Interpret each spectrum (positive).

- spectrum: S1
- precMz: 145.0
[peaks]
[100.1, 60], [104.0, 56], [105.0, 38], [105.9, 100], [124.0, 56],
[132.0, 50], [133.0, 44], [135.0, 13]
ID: Reads as inorganic or metal-containing ion. Eluted at 13.2 min.

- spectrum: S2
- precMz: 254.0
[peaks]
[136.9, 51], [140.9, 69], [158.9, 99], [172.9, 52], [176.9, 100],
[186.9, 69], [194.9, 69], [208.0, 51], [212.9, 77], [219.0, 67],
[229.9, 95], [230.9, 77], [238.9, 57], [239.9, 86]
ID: Reads as inorganic or metal-containing ion. Eluted at 13.4 min.

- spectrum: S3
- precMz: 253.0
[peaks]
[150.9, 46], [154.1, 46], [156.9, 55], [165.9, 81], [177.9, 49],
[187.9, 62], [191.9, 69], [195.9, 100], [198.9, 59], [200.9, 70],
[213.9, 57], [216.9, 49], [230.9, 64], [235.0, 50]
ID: Reads as inorganic or metal-containing ion. Eluted at 14.0 min.

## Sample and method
Source: Homo sapiens
Acquired on: maXis
Preparation in this study: Sputum extracted sequentially with ethyl acetate then methanol, dried and redissolved in methanol. Bruker maXis qTOF, water/acetonitrile gradient with 0.1% formic acid, 840 s run, positive ion data-dependent MS/MS.
Run details: extract: ethyl acetate then methanol; method: Bruker maXis qTOF, positive mode, LC-MS/MS; material: sputum; clinical group: cystic fibrosis
Data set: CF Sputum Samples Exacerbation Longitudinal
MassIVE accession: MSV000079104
